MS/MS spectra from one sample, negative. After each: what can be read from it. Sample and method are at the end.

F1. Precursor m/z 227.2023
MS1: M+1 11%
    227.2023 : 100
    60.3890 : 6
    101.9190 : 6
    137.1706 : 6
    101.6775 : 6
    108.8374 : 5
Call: Ion formula probably C14H27O2-. This scan alone may not settle the call. Eluted at 6.3 min. CE 40.

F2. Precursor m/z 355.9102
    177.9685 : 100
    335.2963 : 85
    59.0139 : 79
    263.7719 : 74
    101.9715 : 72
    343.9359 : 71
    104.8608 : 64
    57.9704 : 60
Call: Likely inorganic or metal-containing ion. Estimated probability 0.65. Eluted at 6.4 min. CE 40.

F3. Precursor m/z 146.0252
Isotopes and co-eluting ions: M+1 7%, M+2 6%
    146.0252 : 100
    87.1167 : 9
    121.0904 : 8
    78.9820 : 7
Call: Ion C8H4NO2-, likely [M-H]- of C8H5NO2; structure open. Eluted at 6.4 min. CE 40.

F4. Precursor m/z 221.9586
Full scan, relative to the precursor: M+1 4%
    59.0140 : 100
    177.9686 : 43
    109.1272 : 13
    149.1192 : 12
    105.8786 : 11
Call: Neutral losses: CO2 to 177.9686. No formula scored well. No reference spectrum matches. Eluted at 6.4 min. CE 40.

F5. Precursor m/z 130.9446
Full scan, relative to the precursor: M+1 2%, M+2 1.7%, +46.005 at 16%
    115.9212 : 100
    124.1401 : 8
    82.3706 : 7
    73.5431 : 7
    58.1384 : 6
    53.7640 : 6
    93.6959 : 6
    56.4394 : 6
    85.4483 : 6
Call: Likely inorganic or metal-containing ion. This scan alone may not settle the call. Estimated probability 0.78. Eluted at 6.4 min. CE 40.

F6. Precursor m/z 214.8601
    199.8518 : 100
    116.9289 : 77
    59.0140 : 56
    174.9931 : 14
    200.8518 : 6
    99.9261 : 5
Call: Likely inorganic or metal-containing ion. Estimated probability 0.80. The spectrum may be mixed. Eluted at 6.4 min. CE 40.

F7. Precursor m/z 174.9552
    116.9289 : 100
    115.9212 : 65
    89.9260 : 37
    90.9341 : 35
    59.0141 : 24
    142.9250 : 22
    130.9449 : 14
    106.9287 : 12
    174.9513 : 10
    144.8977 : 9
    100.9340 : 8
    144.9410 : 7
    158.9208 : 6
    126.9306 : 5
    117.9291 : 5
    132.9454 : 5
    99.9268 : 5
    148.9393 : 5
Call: Likely inorganic or metal-containing ion. Estimated probability 0.80. The spectrum may be mixed. Eluted at 6.4 min. CE 40.

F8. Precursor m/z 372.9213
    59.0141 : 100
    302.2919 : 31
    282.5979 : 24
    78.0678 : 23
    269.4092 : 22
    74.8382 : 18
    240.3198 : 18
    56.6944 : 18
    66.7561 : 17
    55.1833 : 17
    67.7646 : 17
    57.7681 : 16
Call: Ion formula probably C12H6BrO9-. Much of the strong signal is not assigned to this ion. Eluted at 6.4 min. CE 40.

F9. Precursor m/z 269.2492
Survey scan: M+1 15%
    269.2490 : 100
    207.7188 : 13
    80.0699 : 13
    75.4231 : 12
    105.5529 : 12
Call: Ion formula probably C17H33O2-. This scan alone may not settle the call. Eluted at 6.4 min. CE 40.

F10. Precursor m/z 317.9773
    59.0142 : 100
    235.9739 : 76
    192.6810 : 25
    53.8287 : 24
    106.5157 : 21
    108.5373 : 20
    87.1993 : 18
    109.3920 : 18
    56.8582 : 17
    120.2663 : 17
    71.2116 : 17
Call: Reads as salt cluster ion (C6H11NO8PNaK-). Estimated probability 0.95. Eluted at 6.4 min. CE 40.

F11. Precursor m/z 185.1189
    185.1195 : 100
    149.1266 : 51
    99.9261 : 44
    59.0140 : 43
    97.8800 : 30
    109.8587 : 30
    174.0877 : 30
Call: Ion formula probably C10H17O3-. The spectrum may be mixed. Eluted at 6.4 min. CE 40.

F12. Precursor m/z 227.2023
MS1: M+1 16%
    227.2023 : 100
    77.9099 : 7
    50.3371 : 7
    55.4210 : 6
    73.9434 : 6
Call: Ion formula probably C14H27O2-. This scan alone may not settle the call. Eluted at 6.5 min. CE 40.

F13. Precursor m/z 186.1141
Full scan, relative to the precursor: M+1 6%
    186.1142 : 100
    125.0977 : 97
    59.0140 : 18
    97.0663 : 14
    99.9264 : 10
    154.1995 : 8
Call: Ion C9H16NO3-, likely [M-H]- of C9H17NO3; structure open. Estimated probability 0.90. Eluted at 6.5 min. CE 40.
Peak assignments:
- 59.0140: C2H3O2-
- 97.0663: C6H9O-
- 125.0977: C8H13O-
- 186.1142: C9H16NO3- precursor

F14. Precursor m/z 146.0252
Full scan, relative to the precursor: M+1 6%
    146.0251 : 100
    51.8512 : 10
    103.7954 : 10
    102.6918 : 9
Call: Ion formula probably C8H4NO2-. This scan alone may not settle the call. Eluted at 6.5 min. CE 40.

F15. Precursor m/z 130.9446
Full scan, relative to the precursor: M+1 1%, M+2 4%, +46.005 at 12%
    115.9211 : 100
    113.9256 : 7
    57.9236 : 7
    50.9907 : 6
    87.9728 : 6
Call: Likely inorganic or metal-containing ion. This scan alone may not settle the call. Estimated probability 0.78. Eluted at 6.5 min. CE 40.

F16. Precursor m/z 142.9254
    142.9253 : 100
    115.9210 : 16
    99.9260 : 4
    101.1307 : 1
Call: Ion formula probably C3BrN2-. This scan alone may not settle the call. Eluted at 6.6 min. CE 40.

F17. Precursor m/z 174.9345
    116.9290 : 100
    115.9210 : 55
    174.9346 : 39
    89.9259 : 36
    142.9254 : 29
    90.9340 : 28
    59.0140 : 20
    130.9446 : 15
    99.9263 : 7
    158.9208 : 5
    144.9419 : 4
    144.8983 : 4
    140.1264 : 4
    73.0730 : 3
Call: Likely inorganic or metal-containing ion. Estimated probability 0.80. The spectrum may be mixed. Eluted at 6.6 min. CE 40.

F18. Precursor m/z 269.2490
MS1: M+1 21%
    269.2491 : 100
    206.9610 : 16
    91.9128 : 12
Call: Ion formula probably C17H33O2-. This scan alone may not settle the call. Eluted at 6.6 min. CE 40.

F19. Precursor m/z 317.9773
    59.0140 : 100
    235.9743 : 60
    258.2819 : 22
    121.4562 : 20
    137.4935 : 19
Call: Reads as salt cluster ion (C6H11NO8PNaK-). This scan alone may not settle the call. Estimated probability 0.93. Eluted at 6.6 min. CE 40.

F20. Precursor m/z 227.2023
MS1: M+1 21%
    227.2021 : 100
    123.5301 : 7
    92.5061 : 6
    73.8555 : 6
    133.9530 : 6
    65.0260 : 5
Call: Ion formula probably C14H27O2-. This scan alone may not settle the call. Eluted at 6.6 min. CE 40.

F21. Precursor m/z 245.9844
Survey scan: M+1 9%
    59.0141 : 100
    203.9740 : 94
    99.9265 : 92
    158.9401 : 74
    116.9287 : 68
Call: Likely inorganic or metal-containing ion. Estimated probability 0.80. Eluted at 6.6 min. CE 40.

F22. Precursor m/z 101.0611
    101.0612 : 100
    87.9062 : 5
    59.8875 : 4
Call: Ion formula C5H9O2-; adduct and structure open. This scan alone may not settle the call. The spectrum may be mixed. Eluted at 6.7 min. CE 40.

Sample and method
Source: Mus musculus
Mass spectrometer: Thermo Q Exactive HF hybrid Orbitrap
Study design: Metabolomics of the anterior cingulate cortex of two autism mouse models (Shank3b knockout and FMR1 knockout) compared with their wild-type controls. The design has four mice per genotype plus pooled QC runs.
Material: anterior cingulate cortex
Genotype: Shank3b knockout
Run details: sample source: Anterior Cingulate Cortex; treatment: KO; chromatography: Reversed phase; Thermo Hypersil GOLD aQ (100 x 2.1mm,1.9um)
Project: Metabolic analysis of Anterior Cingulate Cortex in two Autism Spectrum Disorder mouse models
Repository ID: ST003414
